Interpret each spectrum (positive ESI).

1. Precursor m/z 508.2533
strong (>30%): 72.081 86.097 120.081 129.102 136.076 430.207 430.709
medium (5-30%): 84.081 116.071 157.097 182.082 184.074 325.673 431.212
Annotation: Fragments with one fitting formula: 136.076 C8H10NO+, 120.081 C8H10N+, 116.071 C5H10NO2+, 86.097 C5H12N+, 84.081 C5H10N+, 72.081 C4H10N+. RT = 7.2 min

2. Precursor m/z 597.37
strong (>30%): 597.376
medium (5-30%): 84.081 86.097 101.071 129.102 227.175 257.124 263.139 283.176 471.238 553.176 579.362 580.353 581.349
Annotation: Fragments with one fitting formula: 101.071 C4H9N2O+, 86.097 C5H12N+, 84.081 C5H10N+. RT = 7.3 min

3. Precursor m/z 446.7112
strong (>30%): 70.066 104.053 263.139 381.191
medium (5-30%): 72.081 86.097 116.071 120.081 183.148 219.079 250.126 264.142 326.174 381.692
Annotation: Fragments with one fitting formula: 120.081 C8H10N+, 116.071 C5H10NO2+, 86.097 C5H12N+, 72.081 C4H10N+, 70.066 C4H8N+. RT = 7.3 min

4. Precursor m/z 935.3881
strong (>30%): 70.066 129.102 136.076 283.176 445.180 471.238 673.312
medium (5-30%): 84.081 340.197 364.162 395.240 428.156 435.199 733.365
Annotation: Fragments with one fitting formula: 84.081 C5H10N+, 70.066 C4H8N+. RT = 7.2 min

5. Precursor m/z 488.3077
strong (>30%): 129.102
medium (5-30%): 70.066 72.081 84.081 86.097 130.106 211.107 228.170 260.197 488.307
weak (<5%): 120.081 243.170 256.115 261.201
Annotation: Fragments with one fitting formula: 86.097 C5H12N+, 84.081 C5H10N+, 72.081 C4H10N+, 70.066 C4H8N+. RT = 7.2 min

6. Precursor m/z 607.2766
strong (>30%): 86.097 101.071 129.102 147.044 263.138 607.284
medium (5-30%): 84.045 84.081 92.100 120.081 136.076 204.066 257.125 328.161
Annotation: Fragments with one fitting formula: 129.102 C6H13N2O+, 120.081 C8H10N+, 101.071 C4H9N2O+, 86.097 C5H12N+, 84.081 C5H10N+, 84.045 C4H6NO+. RT = 7.2 min

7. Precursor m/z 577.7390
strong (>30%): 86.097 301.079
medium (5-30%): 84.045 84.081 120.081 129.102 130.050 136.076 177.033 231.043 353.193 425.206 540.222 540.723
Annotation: Fragments with one fitting formula: 136.076 C8H10NO+, 130.050 C5H8NO3+, 120.081 C8H10N+, 86.097 C5H12N+, 84.081 C5H10N+, 84.045 C4H6NO+. RT = 7.2 min

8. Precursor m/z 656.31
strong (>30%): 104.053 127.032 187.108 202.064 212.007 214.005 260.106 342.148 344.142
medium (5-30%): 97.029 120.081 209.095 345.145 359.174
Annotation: Fragments with one fitting formula: 120.081 C8H10N+, 97.029 C5H5O2+. RT = 7.2 min

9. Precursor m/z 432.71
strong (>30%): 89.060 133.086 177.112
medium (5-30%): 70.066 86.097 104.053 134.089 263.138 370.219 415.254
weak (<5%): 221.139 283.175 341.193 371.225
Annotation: Fragments with one fitting formula: 89.060 C4H9O2+, 86.097 C5H12N+, 70.066 C4H8N+. RT = 7.3 min

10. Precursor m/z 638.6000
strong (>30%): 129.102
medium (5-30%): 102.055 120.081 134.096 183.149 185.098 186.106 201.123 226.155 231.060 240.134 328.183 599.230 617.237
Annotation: Fragments with one fitting formula: 134.096 C9H12N+, 120.081 C8H10N+, 102.055 C4H8NO2+. RT = 7.2 min

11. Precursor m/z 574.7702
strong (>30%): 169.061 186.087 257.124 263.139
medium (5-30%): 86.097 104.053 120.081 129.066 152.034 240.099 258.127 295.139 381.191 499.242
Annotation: Fragments with one fitting formula: 169.061 C7H9N2O3+, 129.066 C5H9N2O2+, 120.081 C8H10N+, 86.097 C5H12N+. RT = 7.3 min

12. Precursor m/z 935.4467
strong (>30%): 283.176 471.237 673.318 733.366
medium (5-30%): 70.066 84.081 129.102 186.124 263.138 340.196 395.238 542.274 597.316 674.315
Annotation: Fragments with one fitting formula: 84.081 C5H10N+, 70.066 C4H8N+. RT = 7.3 min

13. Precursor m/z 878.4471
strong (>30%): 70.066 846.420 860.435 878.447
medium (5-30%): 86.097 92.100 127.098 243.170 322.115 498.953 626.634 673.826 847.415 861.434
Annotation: Fragments with one fitting formula: 127.098 C5H11N4+, 86.097 C5H12N+, 70.066 C4H8N+. RT = 7.3 min

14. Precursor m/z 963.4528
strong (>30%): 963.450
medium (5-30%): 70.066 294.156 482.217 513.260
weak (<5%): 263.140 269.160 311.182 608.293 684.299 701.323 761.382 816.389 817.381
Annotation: Fragments with one fitting formula: 70.066 C4H8N+. RT = 7.3 min

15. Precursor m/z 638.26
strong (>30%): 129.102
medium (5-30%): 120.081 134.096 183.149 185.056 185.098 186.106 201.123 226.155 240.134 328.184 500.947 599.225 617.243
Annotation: Fragments with one fitting formula: 134.096 C9H12N+, 120.081 C8H10N+. RT = 7.2 min

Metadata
Organism: Theonella swinhoei
Acquired on: Q Exactive
Preparation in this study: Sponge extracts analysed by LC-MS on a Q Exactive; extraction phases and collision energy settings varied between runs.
Sample: material: sponge tissue
Dataset: Theonella swinhoei (white chemotype)
